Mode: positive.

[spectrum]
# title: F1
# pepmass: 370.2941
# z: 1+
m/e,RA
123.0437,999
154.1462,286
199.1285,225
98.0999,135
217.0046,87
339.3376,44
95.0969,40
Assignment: Ion formula probably C21H40NO4+. Confidence 0.80. Retention time: 1.1 min.
Peaks:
123.0437 = C7H7O2+

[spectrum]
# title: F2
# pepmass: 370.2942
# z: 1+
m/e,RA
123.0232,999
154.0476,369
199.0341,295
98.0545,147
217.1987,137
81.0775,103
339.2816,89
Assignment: Ion formula probably C21H40NO4+. This scan alone may not settle the call. Retention time: 2.1 min.

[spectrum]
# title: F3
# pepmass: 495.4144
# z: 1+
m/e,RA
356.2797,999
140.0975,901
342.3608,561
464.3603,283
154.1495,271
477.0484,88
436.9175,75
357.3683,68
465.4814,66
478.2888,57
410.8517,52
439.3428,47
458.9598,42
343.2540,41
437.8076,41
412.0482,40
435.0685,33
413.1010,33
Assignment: Ion formula probably C29H55N2O4+. Confidence 0.57. Retention time: 0.3 min.
Peaks:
356.2797 = C20H38NO4+

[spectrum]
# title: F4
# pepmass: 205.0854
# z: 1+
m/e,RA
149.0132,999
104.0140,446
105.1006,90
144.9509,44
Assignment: Likely inorganic or metal-containing ion. This scan alone may not settle the call. Confidence 0.73. Retention time: 1.6 min.

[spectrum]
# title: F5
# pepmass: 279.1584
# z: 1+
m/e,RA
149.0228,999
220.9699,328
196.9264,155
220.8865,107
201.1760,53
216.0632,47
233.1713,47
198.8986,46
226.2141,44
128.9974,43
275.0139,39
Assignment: Ion C16H23O4+, likely [M+H]+ of C16H22O4; structure open. Likely class: Benzene and substituted derivatives. This scan alone may not settle the call. Confidence 0.90. Retention time: 0.6 min.
Peaks:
149.0228 = C8H5O3+
Ranked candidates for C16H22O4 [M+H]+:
Dibutyl phthalate, CCCCOC(=O)c1ccccc1C(=O)OCCCC: 0.30
Diisobutyl phthalate, CC(C)COC(=O)c1ccccc1C(=O)OCC(C)C: 0.06
Octyl hydrogen phthalate, CCCCCCCCOC(=O)c1ccccc1C(=O)O: 0.04
not listed: 0.60

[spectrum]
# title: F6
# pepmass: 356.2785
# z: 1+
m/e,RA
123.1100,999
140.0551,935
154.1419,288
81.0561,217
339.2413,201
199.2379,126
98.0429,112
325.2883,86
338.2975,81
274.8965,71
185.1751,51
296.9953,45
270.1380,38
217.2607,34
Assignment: Ion formula probably C20H38NO4+. This scan alone may not settle the call. Much of the strong signal is not assigned to this ion. Retention time: 0.9 min.

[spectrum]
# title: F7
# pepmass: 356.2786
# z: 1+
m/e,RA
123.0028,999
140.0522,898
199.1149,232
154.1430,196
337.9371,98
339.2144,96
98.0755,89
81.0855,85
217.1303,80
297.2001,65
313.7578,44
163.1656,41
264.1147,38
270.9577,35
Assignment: Ion formula probably C20H38NO4+. This scan alone may not settle the call. Much of the strong signal is not assigned to this ion. Retention time: 1.1 min.

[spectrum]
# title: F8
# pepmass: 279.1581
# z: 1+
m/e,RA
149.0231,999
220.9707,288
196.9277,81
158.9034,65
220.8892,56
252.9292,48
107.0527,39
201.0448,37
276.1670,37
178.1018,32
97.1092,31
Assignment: Ion C16H23O4+, likely [M+H]+ of C16H22O4; structure open. Likely class: Benzene and substituted derivatives. This scan alone may not settle the call. Confidence 0.72. Retention time: 2.0 min.
Peaks:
149.0231 = C8H5O3+
Ranked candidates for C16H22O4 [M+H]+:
Diisobutyl phthalate, CC(C)COC(=O)c1ccccc1C(=O)OCC(C)C: 0.12
Octyl hydrogen phthalate, CCCCCCCCOC(=O)c1ccccc1C(=O)O: 0.05
Dibutyl phthalate, CCCCOC(=O)c1ccccc1C(=O)OCCCC: 0.05
not listed: 0.78

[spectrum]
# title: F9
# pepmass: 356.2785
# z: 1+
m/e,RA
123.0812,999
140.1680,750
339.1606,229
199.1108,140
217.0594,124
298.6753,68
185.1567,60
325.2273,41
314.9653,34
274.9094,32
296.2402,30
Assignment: Ion formula probably C20H38NO4+. Retention time: 0.5 min.

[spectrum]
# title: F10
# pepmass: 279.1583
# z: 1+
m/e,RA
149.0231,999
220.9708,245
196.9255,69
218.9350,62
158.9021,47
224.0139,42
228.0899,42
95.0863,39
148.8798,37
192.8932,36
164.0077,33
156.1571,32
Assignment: Ion C16H23O4+, likely [M+H]+ of C16H22O4; structure open. Likely class: Benzene and substituted derivatives. Confidence 0.94. Retention time: 1.2 min.
Peaks:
149.0231 = C8H5O3+
Ranked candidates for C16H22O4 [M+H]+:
Dibutyl phthalate, CCCCOC(=O)c1ccccc1C(=O)OCCCC: 0.30
Diisobutyl phthalate, CC(C)COC(=O)c1ccccc1C(=O)OCC(C)C: 0.11
MEHP, CCCCC(CC)COC(=O)c1ccccc1C(=O)O: 0.08
Octyl hydrogen phthalate, CCCCCCCCOC(=O)c1ccccc1C(=O)O: 0.05
not listed: 0.46

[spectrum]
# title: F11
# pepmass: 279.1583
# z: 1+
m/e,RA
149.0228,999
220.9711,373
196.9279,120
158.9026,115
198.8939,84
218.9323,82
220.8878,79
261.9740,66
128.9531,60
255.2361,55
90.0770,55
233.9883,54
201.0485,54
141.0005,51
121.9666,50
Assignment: Ion formula C16H23O4+; adduct and structure open. Likely class: Benzene and substituted derivatives. This scan alone may not settle the call. Confidence 0.98. Retention time: 0.4 min.
Peaks:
149.0228 = C8H5O3+
Ranked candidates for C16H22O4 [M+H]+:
Diisobutyl phthalate, CC(C)COC(=O)c1ccccc1C(=O)OCC(C)C: 0.23
Octyl hydrogen phthalate, CCCCCCCCOC(=O)c1ccccc1C(=O)O: 0.05
Dibutyl phthalate, CCCCOC(=O)c1ccccc1C(=O)OCCCC: 0.05
not listed: 0.67

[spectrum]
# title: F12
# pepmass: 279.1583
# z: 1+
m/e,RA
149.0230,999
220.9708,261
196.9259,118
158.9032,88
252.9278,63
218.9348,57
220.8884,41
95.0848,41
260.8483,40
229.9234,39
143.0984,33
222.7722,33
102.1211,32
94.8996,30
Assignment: Ion C16H23O4+, likely [M+H]+ of C16H22O4; structure open. Likely class: Benzene and substituted derivatives. This scan alone may not settle the call. Confidence 0.86. Retention time: 1.8 min.
Peaks:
149.0230 = C8H5O3+
95.0848 = C7H11+
Ranked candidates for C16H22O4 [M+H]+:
Dibutyl phthalate, CCCCOC(=O)c1ccccc1C(=O)OCCCC: 0.30
Diisobutyl phthalate, CC(C)COC(=O)c1ccccc1C(=O)OCC(C)C: 0.07
MEHP, CCCCC(CC)COC(=O)c1ccccc1C(=O)O: 0.04
Octyl hydrogen phthalate, CCCCCCCCOC(=O)c1ccccc1C(=O)O: 0.04
not listed: 0.55

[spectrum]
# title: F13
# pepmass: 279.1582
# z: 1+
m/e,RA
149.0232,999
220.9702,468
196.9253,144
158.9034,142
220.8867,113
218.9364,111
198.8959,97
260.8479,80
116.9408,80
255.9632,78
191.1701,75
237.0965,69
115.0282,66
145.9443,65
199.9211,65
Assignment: Ion C16H23O4+, likely [M+H]+ of C16H22O4; structure open. Likely class: Benzene and substituted derivatives. This scan alone may not settle the call. Confidence 0.86. Retention time: 0.1 min.
Peaks:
149.0232 = C8H5O3+
Ranked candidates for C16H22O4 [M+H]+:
Dibutyl phthalate, CCCCOC(=O)c1ccccc1C(=O)OCCCC: 0.30
Diisobutyl phthalate, CC(C)COC(=O)c1ccccc1C(=O)OCC(C)C: 0.07
MEHP, CCCCC(CC)COC(=O)c1ccccc1C(=O)O: 0.04
Octyl hydrogen phthalate, CCCCCCCCOC(=O)c1ccccc1C(=O)O: 0.04
not listed: 0.55

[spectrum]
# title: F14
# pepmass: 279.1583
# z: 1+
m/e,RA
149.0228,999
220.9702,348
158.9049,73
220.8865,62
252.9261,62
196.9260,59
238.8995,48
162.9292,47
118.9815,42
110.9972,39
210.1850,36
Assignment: Ion C16H23O4+, likely [M+H]+ of C16H22O4; structure open. Likely class: Benzene and substituted derivatives. This scan alone may not settle the call. Confidence 0.86. Retention time: 1.0 min.
Peaks:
149.0228 = C8H5O3+
Ranked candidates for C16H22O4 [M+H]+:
Dibutyl phthalate, CCCCOC(=O)c1ccccc1C(=O)OCCCC: 0.30
Diisobutyl phthalate, CC(C)COC(=O)c1ccccc1C(=O)OCC(C)C: 0.07
MEHP, CCCCC(CC)COC(=O)c1ccccc1C(=O)O: 0.04
Octyl hydrogen phthalate, CCCCCCCCOC(=O)c1ccccc1C(=O)O: 0.04
not listed: 0.55

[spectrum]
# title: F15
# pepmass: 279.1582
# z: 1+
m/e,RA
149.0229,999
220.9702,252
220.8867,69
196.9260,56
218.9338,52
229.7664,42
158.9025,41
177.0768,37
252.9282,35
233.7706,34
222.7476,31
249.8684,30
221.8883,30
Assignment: Ion C16H23O4+, likely [M+H]+ of C16H22O4; structure open. Likely class: Benzene and substituted derivatives. This scan alone may not settle the call. Confidence 0.77. Retention time: 1.6 min.
Peaks:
149.0229 = C8H5O3+
Ranked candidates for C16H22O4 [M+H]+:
Diisobutyl phthalate, CC(C)COC(=O)c1ccccc1C(=O)OCC(C)C: 0.23
Octyl hydrogen phthalate, CCCCCCCCOC(=O)c1ccccc1C(=O)O: 0.06
Dibutyl phthalate, CCCCOC(=O)c1ccccc1C(=O)OCCCC: 0.05
not listed: 0.66

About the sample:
Acquired on: LTQ Velos ETD
Sample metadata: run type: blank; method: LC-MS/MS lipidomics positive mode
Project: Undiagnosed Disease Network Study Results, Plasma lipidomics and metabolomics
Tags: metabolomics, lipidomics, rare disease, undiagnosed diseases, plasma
